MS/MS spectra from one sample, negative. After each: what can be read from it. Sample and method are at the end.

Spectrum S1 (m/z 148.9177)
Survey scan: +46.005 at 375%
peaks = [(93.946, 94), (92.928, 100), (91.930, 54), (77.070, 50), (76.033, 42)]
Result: Reads as inorganic or metal-containing ion. Retention time: 37 s. Collision energy 21.5.

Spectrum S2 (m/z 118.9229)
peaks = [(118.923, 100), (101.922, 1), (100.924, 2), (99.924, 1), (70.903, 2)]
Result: Reads as inorganic or metal-containing ion. Retention time: 36 s. Collision energy 21.5.

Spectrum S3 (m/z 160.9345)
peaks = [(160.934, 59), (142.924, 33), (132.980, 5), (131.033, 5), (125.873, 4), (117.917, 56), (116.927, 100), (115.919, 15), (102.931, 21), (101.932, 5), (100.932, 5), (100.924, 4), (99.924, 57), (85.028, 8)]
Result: Reads as inorganic or metal-containing ion. The spectrum may be mixed. Retention time: 36 s. Collision energy 21.5.

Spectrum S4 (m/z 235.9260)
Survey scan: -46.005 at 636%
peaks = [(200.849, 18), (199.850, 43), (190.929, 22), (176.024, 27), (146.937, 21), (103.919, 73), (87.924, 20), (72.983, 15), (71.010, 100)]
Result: Reads as inorganic or metal-containing ion. This scan alone may not settle the call. Retention time: 36 s. Collision energy 21.5.

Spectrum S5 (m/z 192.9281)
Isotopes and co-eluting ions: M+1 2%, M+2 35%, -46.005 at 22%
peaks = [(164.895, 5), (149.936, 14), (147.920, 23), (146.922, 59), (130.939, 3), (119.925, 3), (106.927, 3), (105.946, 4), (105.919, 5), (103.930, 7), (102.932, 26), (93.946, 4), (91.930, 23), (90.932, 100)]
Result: Reads as inorganic or metal-containing ion. Retention time: 36 s. Collision energy 21.5.

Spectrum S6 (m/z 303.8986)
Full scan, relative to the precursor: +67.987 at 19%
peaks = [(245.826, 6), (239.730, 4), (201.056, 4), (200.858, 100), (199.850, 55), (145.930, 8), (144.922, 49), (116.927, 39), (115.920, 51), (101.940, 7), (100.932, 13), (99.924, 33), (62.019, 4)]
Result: Reads as inorganic or metal-containing ion. Retention time: 36 s. Collision energy 21.5.

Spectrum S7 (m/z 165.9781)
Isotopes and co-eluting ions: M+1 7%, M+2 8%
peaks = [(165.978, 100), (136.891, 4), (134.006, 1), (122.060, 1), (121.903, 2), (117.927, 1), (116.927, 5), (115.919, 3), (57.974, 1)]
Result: Reads as inorganic or metal-containing ion. Retention time: 36 s. Collision energy 21.5.

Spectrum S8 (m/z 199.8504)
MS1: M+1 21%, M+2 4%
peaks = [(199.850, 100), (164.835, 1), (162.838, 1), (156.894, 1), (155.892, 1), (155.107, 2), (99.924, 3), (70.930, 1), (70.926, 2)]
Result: Reads as inorganic or metal-containing ion. Retention time: 36 s. Collision energy 21.5.

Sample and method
Source: Solanum lycopersicum
Instrument: Thermo Q Exactive Plus Orbitrap
Preparation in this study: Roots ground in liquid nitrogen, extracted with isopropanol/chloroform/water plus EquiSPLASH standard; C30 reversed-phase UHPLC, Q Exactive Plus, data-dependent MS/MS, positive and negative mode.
Method: C30 reversed phase, negative mode
Extract: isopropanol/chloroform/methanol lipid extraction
Strain: Moneymaker
Treatment: hypoxia (48 h waterlogging)
Material: roots
Dataset: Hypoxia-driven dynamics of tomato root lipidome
